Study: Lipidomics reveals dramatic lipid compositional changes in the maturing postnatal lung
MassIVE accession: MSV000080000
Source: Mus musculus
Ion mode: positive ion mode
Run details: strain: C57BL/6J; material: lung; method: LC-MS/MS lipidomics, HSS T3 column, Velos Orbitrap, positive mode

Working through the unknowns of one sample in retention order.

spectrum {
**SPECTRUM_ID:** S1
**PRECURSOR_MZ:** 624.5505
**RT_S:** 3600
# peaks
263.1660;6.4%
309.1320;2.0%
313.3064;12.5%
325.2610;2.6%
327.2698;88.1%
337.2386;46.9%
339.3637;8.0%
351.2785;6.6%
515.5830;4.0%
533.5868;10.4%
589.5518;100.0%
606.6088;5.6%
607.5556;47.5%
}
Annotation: The ion is C38H74NO5+. This scan alone may not settle the call.

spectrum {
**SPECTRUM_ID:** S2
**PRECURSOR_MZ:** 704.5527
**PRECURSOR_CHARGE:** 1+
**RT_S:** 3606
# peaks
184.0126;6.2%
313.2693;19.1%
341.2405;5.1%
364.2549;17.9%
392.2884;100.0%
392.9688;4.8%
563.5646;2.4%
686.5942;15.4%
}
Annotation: The ion is C39H79NO7P+. This scan alone may not settle the call.

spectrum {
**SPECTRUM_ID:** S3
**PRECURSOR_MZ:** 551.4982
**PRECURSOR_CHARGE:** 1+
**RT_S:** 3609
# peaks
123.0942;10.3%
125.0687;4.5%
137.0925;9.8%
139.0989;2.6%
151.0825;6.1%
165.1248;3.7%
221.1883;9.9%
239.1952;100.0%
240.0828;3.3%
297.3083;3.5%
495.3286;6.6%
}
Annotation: The ion is C35H67O4+. This scan alone may not settle the call.

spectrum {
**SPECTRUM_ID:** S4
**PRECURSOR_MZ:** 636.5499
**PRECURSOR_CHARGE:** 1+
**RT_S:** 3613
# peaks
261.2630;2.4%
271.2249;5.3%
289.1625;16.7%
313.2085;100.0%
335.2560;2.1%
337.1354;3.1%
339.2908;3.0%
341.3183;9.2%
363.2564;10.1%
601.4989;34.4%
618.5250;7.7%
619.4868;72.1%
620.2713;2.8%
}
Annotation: Tentative composition C37H75NNaO5+. This ion alone may not settle the call. Much of the strong signal is not assigned to this ion.

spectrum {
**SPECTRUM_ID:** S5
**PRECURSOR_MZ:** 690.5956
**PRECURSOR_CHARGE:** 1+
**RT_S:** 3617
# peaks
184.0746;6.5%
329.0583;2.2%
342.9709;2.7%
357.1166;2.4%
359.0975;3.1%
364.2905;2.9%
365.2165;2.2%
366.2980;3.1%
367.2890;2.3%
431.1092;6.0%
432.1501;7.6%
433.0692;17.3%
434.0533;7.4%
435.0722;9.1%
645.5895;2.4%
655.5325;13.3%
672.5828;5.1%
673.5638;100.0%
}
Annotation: Tentative composition C43H80NO5+.

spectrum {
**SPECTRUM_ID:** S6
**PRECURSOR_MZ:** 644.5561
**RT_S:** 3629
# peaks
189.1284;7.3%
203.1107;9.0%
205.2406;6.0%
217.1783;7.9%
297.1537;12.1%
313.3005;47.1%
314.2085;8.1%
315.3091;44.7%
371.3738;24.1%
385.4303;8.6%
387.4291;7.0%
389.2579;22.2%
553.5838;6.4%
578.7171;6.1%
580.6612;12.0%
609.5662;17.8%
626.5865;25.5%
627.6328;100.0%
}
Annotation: Tentative composition C41H74NO4+. This scan alone may not settle the call. Much of the strong signal is not assigned to this ion.

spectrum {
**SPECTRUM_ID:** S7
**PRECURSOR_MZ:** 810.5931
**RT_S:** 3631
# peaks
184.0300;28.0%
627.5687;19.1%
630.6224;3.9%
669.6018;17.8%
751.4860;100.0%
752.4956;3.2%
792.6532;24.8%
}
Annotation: Tentative composition C46H85NO8P+. Much of the strong signal is not assigned to this ion.

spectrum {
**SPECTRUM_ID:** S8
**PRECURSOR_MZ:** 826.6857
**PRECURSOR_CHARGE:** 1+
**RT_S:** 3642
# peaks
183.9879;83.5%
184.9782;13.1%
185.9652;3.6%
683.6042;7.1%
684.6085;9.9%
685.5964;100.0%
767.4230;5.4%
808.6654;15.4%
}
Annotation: Tentative composition C52H92NO6+.

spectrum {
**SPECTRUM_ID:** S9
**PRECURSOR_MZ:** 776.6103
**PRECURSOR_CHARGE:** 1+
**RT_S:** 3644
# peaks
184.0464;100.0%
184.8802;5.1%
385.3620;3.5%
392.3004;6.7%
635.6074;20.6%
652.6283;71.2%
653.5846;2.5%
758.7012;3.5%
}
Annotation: Tentative composition C43H87NO8P+.

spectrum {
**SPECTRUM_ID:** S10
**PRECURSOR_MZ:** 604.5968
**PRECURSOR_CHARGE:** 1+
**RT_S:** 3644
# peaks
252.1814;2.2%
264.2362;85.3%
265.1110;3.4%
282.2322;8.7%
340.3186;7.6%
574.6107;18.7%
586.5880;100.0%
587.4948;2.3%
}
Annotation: Tentative composition C40H78NO2+. Much of the strong signal is not assigned to this ion.

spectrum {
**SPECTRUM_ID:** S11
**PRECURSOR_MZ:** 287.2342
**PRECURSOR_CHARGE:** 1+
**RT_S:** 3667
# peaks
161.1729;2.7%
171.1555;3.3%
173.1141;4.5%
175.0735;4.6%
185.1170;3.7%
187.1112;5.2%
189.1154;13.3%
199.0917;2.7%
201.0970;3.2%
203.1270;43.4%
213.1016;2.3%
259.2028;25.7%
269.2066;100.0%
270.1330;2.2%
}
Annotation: The ion is C20H31O+. This scan alone may not settle the call. Much of the strong signal is not assigned to this ion.

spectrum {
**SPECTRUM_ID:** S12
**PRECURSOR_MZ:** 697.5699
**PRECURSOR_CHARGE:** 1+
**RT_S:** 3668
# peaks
95.0850;10.0% C7H11+
109.1006;7.7% C8H13+
121.1003;6.2% C9H13+
131.0849;5.4% C10H11+
135.1161;8.1% C10H15+
159.1159;6.0% C12H15+
203.1778;8.4% C15H23+
215.1775;5.8% C16H23+
217.1936;5.5% C16H25+
313.2502;9.3% C22H33O+
315.2661;15.8% C22H35O+
339.2877;16.3% C21H39O3+
341.2816;29.9% C24H37O+
365.3018;8.6% C23H41O3+
415.3178;8.3% C27H43O3+
605.5248;6.2% C42H69O2+ loss of C3H8O3
679.5638;8.1% C45H75O4+ loss of H2O
697.5719;100.0% C45H77O5+ precursor
}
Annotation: Ion C45H77O5+, likely [M+H]+ of C45H76O5; structure open. Class: Glycerolipids. Estimated probability 0.77.

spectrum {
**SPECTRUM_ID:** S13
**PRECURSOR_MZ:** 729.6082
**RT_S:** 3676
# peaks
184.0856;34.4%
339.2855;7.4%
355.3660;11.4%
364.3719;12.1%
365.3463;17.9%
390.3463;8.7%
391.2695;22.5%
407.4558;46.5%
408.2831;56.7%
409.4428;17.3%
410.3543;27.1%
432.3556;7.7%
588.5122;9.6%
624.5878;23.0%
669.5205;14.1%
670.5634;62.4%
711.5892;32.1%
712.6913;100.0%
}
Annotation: Tentative composition C45H81N2O5+. This ion alone may not settle the call.

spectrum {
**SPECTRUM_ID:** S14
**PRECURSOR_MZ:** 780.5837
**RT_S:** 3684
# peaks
184.0284;11.3%
361.2759;21.2% C26H35N+•
364.2549;13.3%
389.3183;39.7% C29H41+
390.2397;2.5%
392.2882;100.0% C24H40O4+•
393.2642;3.1%
417.4107;7.6%
420.3175;90.0%
467.4153;3.8%
507.4399;3.6%
563.5444;3.2%
591.5215;4.6%
639.5833;17.6%
721.4860;5.1%
737.5771;3.5%
762.5808;24.8%
}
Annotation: Tentative composition C45H83NO7P+. Class: Glycerophospholipids. Estimated probability 0.83.

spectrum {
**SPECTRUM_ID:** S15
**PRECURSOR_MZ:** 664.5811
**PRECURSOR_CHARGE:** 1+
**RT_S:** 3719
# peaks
289.2140;6.8% C19H29O2+
341.2611;26.3%
363.2626;20.0%
608.4774;2.4%
629.5403;36.0%
647.5566;100.0% C41H75O5+ loss of NH3
648.3466;2.2%
}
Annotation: Tentative composition C41H78NO5+.

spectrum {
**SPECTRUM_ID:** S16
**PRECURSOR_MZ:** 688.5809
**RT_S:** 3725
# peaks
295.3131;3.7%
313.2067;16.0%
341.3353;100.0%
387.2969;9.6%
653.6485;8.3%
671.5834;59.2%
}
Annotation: Tentative composition C43H78NO5+. Much of the strong signal is not assigned to this ion.

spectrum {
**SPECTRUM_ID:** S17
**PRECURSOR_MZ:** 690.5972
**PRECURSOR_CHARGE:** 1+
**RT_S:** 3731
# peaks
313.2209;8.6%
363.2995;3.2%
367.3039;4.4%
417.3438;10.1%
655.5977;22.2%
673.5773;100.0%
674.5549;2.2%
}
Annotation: Tentative composition C43H80NO5+.

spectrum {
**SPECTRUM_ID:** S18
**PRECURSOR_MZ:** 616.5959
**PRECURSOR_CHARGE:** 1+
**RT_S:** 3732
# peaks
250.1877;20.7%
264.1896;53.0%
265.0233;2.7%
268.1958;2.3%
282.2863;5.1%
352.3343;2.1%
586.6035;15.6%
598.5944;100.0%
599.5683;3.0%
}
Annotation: The ion is C41H78NO2+. This scan alone may not settle the call.

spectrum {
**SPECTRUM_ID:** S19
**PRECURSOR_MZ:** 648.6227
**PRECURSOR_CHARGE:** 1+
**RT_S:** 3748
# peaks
95.0851;4.8% C7H11+
97.1006;2.3%
109.1007;3.8%
123.1162;2.3%
252.2671;3.1%
264.2670;11.5% C18H34N+
266.2825;21.9% C18H36N+
282.2775;3.2%
284.2929;41.7% C18H38NO+
302.3033;7.3% C18H40NO2+
347.3289;2.8%
612.6037;8.0% C42H78NO+ loss of 2 H2O
630.6147;100.0% C42H80NO2+ loss of H2O
648.6248;8.6% C42H82NO3+ precursor
}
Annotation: A weak lead: Cer 42:2;O2, C42H81NO3, [M+H]+. Estimated probability 0.57.

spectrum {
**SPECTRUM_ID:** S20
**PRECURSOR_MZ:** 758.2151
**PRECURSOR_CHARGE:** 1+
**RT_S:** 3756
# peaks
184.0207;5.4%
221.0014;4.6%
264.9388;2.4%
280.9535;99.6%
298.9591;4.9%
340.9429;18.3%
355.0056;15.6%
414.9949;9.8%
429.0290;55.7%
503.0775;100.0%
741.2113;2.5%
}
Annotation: Likely siloxane background ion. This scan alone may not settle the call. Estimated probability 0.93.

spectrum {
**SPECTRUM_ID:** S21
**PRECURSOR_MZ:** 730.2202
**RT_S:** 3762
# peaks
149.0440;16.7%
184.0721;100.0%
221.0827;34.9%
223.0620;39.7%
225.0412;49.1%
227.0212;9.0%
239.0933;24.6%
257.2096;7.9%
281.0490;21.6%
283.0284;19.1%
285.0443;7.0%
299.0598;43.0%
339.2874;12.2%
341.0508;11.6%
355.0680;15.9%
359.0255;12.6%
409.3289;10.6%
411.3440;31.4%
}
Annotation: No confident formula. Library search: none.

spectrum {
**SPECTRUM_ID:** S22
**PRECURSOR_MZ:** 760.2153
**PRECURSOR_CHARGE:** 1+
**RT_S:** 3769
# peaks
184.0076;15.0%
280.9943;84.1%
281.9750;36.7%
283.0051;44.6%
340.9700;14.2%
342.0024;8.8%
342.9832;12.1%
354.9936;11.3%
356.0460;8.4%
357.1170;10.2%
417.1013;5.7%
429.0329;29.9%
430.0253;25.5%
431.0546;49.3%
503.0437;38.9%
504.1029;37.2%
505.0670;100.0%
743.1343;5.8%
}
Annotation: Likely siloxane background ion. This scan alone may not settle the call. Estimated probability 0.93.

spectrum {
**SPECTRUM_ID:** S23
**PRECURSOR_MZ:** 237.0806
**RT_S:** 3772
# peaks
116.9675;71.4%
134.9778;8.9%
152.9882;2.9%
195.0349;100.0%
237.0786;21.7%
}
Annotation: Reads as calcium adduct ion (CaC8H21O3S+). Estimated probability 0.93.

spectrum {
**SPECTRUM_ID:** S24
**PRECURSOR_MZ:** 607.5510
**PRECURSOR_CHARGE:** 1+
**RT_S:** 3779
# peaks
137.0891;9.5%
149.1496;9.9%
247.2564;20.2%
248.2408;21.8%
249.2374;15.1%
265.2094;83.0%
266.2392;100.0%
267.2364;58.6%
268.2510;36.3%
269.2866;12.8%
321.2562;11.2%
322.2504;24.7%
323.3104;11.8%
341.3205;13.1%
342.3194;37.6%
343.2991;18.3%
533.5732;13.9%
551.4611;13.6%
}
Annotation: Tentative composition C39H73O4+. The selected precursor is its M+2 isotope peak.

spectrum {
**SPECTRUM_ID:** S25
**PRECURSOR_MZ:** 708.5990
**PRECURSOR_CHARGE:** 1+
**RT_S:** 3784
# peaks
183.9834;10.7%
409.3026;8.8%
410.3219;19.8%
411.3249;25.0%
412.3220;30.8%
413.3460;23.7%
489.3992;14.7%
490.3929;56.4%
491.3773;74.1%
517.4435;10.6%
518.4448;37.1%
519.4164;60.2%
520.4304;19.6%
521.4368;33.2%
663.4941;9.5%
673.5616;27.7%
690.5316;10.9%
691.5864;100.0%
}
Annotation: Tentative composition C43H80NO6+. The selected precursor is its M+2 isotope peak.
